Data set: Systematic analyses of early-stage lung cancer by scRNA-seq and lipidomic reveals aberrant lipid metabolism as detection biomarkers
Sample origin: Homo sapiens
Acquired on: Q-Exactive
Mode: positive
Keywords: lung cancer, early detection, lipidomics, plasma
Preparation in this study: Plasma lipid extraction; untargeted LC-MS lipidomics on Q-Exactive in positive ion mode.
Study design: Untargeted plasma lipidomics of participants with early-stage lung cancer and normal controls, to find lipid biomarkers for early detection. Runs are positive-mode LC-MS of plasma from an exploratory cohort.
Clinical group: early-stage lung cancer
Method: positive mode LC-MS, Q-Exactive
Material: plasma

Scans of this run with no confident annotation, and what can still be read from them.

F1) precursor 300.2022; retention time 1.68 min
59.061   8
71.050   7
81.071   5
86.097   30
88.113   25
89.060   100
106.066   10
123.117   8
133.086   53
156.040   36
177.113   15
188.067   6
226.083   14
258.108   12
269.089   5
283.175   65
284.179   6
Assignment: Precursor loses NH3 to 283.175. Ion formula C12H30NO7+; adduct and structure open. Class: Organooxygen compounds. A better scan would help confirm this. Confidence 0.97.

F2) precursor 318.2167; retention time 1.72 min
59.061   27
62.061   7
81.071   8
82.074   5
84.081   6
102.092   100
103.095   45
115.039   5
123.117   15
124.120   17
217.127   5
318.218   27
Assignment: Fragments with one fitting formula: 123.117 C9H15+, 115.039 C5H7O3+, 84.081 C5H10N+, 81.071 C6H9+, 62.061 C2H8NO+, 59.061 C2H7N2+.

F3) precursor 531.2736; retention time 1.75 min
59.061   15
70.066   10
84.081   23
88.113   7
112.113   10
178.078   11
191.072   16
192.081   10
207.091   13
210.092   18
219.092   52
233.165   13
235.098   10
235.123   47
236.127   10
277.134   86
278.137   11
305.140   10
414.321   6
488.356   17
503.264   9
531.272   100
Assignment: Fragments with one fitting formula: 112.113 C7H14N+, 88.113 C5H14N+, 84.081 C5H10N+, 70.066 C4H8N+, 59.061 C2H7N2+.

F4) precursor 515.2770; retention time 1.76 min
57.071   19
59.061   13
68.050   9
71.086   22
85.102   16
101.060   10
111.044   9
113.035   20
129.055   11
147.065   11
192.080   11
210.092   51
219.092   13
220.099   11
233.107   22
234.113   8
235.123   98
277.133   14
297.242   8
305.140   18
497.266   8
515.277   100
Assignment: Fragments with one fitting formula: 85.102 C6H13+, 71.086 C5H11+, 68.050 C4H6N+, 59.061 C2H7N2+, 57.071 C4H9+. Candidate ion formulas, none certain: C28H39N2O7+, score 0.21.

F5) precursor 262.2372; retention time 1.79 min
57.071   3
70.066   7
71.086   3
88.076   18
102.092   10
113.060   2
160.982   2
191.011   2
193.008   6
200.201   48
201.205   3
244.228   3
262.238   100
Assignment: Tentatively 2-[2-(2-hydroxyethoxy)ethyl-octylamino]ethanol, CCCCCCCCN(CCO)CCOCCO (C14H31NO3, [M+H]+). Class: Organonitrogen compounds. Confidence 0.69.
Possible structures for C14H31NO3 [M+H]+ (probability): 0.69 2-[2-(2-hydroxyethoxy)ethyl-octylamino]ethanol, CCCCCCCCN(CCO)CCOCCO | 0.31 other

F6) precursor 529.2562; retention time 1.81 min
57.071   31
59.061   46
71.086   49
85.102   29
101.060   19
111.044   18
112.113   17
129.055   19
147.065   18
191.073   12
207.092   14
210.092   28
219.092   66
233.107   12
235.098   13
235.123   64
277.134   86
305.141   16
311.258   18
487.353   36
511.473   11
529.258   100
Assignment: Fragments with one fitting formula: 112.113 C7H14N+, 85.102 C6H13+, 71.086 C5H11+, 59.061 C2H7N2+, 57.071 C4H9+.

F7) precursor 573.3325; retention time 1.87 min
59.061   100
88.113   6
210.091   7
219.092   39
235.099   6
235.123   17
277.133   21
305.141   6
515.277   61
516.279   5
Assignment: Fragments with one fitting formula: 88.113 C5H14N+, 59.061 C2H7N2+.

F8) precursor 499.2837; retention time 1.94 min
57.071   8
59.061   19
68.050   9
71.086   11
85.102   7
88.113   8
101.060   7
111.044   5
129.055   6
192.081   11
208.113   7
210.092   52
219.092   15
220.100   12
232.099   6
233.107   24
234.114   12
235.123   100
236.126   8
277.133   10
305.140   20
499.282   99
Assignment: Best ion formula, uncertain: C29H35N6O2+. Confidence 0.53.
